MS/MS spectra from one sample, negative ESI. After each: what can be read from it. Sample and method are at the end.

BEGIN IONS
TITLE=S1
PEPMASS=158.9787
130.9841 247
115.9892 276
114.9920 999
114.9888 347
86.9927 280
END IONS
Mass differences fit CO to 130.9841, CO2 to 114.9888. Retention time: 0.6 min. CE 15.

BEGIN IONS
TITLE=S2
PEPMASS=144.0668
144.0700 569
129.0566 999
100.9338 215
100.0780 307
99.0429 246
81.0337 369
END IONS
Formula candidates: C6H10NO3- 0.80. The first would be C6H11NO3 as [M-H]-. Under C6H10NO3-: fragment formulas: 100.0780 C5H10NO-, 81.0337 C5H5O-. Mass differences fit CO2 to 100.0780. Retention time: 1.4 min. CE 15.

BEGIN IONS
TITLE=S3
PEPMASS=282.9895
282.9879 548 precursor
205.0528 126
205.0453 156
204.0698 141
204.0641 106
203.0327 979 C9H8NaO4- loss of SO3
178.0871 101
177.0550 117
173.0240 121
157.0271 473 C8H6NaO2-
151.0369 107 C6H8NaO3-
137.0570 113
136.0513 176
135.0455 999 C8H7O2-
134.0382 242
119.0510 121 C8H7O-
118.9417 182
109.0316 121
END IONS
Ion C9H8NaO7S-, likely [M+Na-2H]- of C9H10O7S; structure open. This ion alone may not settle the call. Retention time: 2.2 min. CE 15.

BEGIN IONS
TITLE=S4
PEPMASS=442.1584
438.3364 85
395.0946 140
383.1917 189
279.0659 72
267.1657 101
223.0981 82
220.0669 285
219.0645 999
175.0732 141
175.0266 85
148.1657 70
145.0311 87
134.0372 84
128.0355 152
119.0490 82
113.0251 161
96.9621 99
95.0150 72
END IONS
Unassigned. Retention time: 2.5 min. CE 15.

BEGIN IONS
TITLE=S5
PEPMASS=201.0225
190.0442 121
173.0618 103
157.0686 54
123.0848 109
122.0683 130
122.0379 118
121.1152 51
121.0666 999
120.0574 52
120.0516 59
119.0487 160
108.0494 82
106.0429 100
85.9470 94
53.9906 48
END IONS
Formula candidates: C8H9O4S- 0.53. The first would be C8H10O4S as [M-H]-. Mass differences fit SO3 to 121.0666. Retention time: 3.9 min. CE 15.

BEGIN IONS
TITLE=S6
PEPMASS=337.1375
271.1586 200
269.1508 999
269.1393 149
260.1331 78
260.1279 116 C13H19NNaO3- loss of CH3NO3
257.0732 84
239.0763 85
207.1491 677
203.0312 88
202.0201 115
166.1234 125 C10H16NO-
155.9522 85
151.0213 115
146.0639 125
145.0623 531
128.0337 169 C3H7NNaO3-
127.0496 803 C3H8N2NaO2-
83.0635 119
END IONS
Ion C14H22N2NaO6-, likely [M-H+HCOONa]- of C13H22N2O4; structure open. Likely class: Carboxylic acids and derivatives. This ion alone may not settle the call. Retention time: 4.6 min. CE 15.

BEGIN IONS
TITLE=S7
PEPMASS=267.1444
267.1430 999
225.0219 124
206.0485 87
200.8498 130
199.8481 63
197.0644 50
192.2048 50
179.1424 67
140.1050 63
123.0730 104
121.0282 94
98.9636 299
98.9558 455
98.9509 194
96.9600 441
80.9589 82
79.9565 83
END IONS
Best ion formula, uncertain: C12H25O4S-. What was isolated is the M+2 isotope of that ion. Retention time: 8.9 min. CE 15.

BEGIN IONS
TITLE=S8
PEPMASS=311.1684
311.1689 999 precursor
297.7034 32
247.2043 63
211.0373 24
206.1627 54
199.0211 56
197.0288 321 C9H9O3S-
197.0241 110
184.0228 61
184.0108 55
183.0123 906 C8H7O3S-
173.0752 23
170.0051 35
166.8665 23
133.0682 77 C6H13OS-
120.0550 50
119.0515 154 C8H7O-
107.0540 39 C4H11OS-
END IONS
Ion C17H27O3S-, likely [M-H]- of C17H28O3S; structure open. Likely class: Benzene and substituted derivatives. Retention time: 9.9 min. CE 15.
Candidates for C17H28O3S [M-H]-, with the chance of each: 0.15 4-undecylbenzenesulfonic acid, CCCCCCCCCCCc1ccc(S(=O)(=O)O)cc1; 0.03 4-undecan-3-ylbenzenesulfonic acid, CCCCCCCCC(CC)c1ccc(S(=O)(=O)O)cc1; 0.82 not listed

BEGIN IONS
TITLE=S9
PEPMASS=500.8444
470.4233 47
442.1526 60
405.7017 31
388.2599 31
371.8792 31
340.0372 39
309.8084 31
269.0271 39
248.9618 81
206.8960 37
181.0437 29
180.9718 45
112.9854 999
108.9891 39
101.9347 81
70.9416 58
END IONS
Likely inorganic or metal-containing ion. Retention time: 12.6 min. CE 15.

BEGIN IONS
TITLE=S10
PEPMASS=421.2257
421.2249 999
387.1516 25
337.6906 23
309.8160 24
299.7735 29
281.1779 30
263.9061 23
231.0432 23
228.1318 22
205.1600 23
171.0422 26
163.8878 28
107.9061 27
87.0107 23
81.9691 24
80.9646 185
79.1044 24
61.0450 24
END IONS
Best ion formula, uncertain: C20H37O7S-. Retention time: 13.4 min. CE 15.

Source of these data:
Mass spectrometer: Waters SYNAPT G2-S
